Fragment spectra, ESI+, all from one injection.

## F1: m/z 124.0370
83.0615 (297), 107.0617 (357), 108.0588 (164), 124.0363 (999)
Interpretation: Best ion formula, uncertain: C4H7NNaO2+. A better scan would help confirm this. Eluted at 486 s.

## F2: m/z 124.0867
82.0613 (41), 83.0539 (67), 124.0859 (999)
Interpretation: The ion is C6H10N3+. A better scan would help confirm this. Eluted at 500 s.

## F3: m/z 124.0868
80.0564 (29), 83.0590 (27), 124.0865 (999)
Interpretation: Best ion formula, uncertain: C6H10N3+. A better scan would help confirm this. Eluted at 500 s.

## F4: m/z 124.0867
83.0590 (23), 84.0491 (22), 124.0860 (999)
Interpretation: The ion is C6H10N3+. A better scan would help confirm this. Eluted at 504 s.

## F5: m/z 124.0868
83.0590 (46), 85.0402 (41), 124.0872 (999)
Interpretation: Best ion formula, uncertain: C6H10N3+. A better scan would help confirm this. Eluted at 508 s.

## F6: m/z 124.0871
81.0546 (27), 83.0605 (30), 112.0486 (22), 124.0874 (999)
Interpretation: The ion is C6H10N3+. Eluted at 516 s.

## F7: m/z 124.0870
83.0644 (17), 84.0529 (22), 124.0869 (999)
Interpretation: The ion is C6H10N3+. A better scan would help confirm this. Eluted at 523 s.

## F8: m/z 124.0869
83.0610 (178, C4H7N2+ (C2H3N lost)), 97.0759 (35, C5H9N2+ (HCN lost)), 124.0876 (999, C6H10N3+ precursor)
Interpretation: The ion is C6H10N3+. A better scan would help confirm this. Eluted at 537 s.

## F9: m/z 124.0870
83.0608 (22, C4H7N2+ (C2H3N lost)), 84.0467 (18), 124.0868 (999, C6H10N3+ precursor)
Interpretation: The ion is C6H10N3+. A better scan would help confirm this. Eluted at 554 s.

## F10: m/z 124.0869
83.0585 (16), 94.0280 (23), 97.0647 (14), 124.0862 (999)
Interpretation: The ion is C6H10N3+. A better scan would help confirm this. Eluted at 560 s.

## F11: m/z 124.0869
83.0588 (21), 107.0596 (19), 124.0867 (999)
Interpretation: The ion is C6H10N3+. A better scan would help confirm this. Eluted at 564 s.

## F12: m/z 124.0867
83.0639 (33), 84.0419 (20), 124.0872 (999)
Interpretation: The ion is C6H10N3+. A better scan would help confirm this. Eluted at 568 s.

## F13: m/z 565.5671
281.2946 (176, C18H37N2+), 282.2798 (613, C18H36NO+), 283.2831 (94), 299.3058 (394, C18H39N2O+), 300.3090 (72), 309.3263 (224, C20H41N2+), 310.3109 (648, C20H40NO+), 311.3107 (93), 327.3370 (384, C20H43N2O+), 328.3405 (119), 547.5551 (31, C36H71N2O+ (H2O lost)), 565.5681 (999, C36H73N2O2+ precursor)
Interpretation: [M+H]+ of C36H72N2O2; probably N-[2-(hexadecanoylamino)ethyl]octadecanamide, CCCCCCCCCCCCCCCCCC(=O)NCCNC(=O)CCCCCCCCCCCCCCC or a near isomer. Likely class: Fatty Acyls. Eluted at 572 s.
Structure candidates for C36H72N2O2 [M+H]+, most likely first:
N-[2-(hexadecanoylamino)ethyl]octadecanamide, CCCCCCCCCCCCCCCCCC(=O)NCCNC(=O)CCCCCCCCCCCCCCC: 0.73
not listed: 0.27

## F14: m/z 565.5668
281.2961 (217, C18H37N2+), 282.2808 (599, C18H36NO+), 283.2841 (85), 299.3065 (464, C18H39N2O+), 300.3117 (69), 309.3271 (196, C20H41N2+), 310.3122 (542, C20H40NO+), 311.3135 (125), 312.3193 (19), 327.3377 (392, C20H43N2O+), 328.3415 (103), 565.5679 (999, C36H73N2O2+ precursor)
Interpretation: [M+H]+ of C36H72N2O2; probably N-[2-(hexadecanoylamino)ethyl]octadecanamide, CCCCCCCCCCCCCCCCCC(=O)NCCNC(=O)CCCCCCCCCCCCCCC or a near isomer. Eluted at 573 s.
Structure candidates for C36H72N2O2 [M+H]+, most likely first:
N-[2-(hexadecanoylamino)ethyl]octadecanamide, CCCCCCCCCCCCCCCCCC(=O)NCCNC(=O)CCCCCCCCCCCCCCC: 0.73
not listed: 0.27

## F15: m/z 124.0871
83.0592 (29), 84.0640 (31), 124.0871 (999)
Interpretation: The ion is C6H10N3+. A better scan would help confirm this. Eluted at 574 s.

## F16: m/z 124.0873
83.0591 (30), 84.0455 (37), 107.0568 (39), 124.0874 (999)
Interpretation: Best ion formula, uncertain: C6H10N3+. A better scan would help confirm this. Eluted at 577 s.
